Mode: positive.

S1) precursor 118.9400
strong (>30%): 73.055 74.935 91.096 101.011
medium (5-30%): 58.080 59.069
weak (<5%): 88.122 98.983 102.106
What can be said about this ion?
Reads as inorganic or metal-containing ion. This scan alone may not settle the call. tR 6.6 min.

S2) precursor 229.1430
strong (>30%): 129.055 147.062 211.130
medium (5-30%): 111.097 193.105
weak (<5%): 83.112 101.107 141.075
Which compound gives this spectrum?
Ion formula probably C12H21O4+. This scan alone may not settle the call. tR 6.6 min.

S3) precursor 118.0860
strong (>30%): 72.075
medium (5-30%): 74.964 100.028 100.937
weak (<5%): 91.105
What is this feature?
Ion formula probably C5H12NO2+. Some main peaks are unassigned, so the spectrum may be mixed. tR 6.6 min.

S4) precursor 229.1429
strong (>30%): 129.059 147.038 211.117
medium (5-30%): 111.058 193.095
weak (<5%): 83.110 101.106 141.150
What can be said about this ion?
Ion formula probably C12H21O4+. This scan alone may not settle the call. Some main peaks are unassigned, so the spectrum may be mixed. tR 6.6 min.

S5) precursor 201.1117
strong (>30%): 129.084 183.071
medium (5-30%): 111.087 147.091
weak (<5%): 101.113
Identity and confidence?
Ion formula probably C10H17O4+. This scan alone may not settle the call. Some main peaks are unassigned, so the spectrum may be mixed. tR 6.6 min.

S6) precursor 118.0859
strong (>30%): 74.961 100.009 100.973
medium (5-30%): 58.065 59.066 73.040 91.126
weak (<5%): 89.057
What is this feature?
Ion formula probably C5H12NO2+. Some main peaks are unassigned, so the spectrum may be mixed. tR 6.6 min.

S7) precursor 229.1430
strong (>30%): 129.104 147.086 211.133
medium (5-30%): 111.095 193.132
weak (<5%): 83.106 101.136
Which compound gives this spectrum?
Ion formula probably C12H21O4+. tR 6.6 min.
Peaks: 211.133: C12H19O3+

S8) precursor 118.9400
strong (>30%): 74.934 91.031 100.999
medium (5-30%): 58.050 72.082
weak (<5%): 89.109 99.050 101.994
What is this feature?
Reads as inorganic or metal-containing ion. This scan alone may not settle the call. tR 6.6 min.

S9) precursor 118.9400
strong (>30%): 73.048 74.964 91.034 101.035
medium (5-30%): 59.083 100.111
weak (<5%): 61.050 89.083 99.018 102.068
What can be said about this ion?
Reads as inorganic or metal-containing ion. This scan alone may not settle the call. tR 6.6 min.

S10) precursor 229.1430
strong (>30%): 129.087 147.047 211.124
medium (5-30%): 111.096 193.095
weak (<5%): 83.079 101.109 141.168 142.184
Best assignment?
Ion formula probably C12H21O4+. This scan alone may not settle the call. Some main peaks are unassigned, so the spectrum may be mixed. tR 6.7 min.

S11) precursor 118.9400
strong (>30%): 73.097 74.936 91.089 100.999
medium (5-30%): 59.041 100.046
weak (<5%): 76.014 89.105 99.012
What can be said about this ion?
Reads as inorganic or metal-containing ion. This scan alone may not settle the call. tR 6.6 min.

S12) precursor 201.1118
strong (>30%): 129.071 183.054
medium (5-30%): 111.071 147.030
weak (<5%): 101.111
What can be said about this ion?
Ion formula probably C10H17O4+. This scan alone may not settle the call. Some main peaks are unassigned, so the spectrum may be mixed. tR 6.6 min.

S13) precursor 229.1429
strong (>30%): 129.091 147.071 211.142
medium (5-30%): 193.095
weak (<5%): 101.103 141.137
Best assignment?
Ion formula probably C12H21O4+. This scan alone may not settle the call. Some main peaks are unassigned, so the spectrum may be mixed. tR 6.6 min.

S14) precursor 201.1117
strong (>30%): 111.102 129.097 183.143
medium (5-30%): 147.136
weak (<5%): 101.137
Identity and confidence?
Ion formula probably C10H17O4+. This scan alone may not settle the call. Some main peaks are unassigned, so the spectrum may be mixed. tR 6.6 min.

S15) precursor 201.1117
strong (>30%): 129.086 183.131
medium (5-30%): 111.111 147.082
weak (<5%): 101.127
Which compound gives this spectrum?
Ion formula probably C10H17O4+. This scan alone may not settle the call. Some main peaks are unassigned, so the spectrum may be mixed. tR 6.7 min.

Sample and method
Source: Homo sapiens
MS platform: LTQ Orbitrap Velos (Thermo Scientific)
This injection: material: maternal plasma
Dataset: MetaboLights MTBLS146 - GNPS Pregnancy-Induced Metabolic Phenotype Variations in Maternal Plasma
Tags: Homo sapiens
Accession: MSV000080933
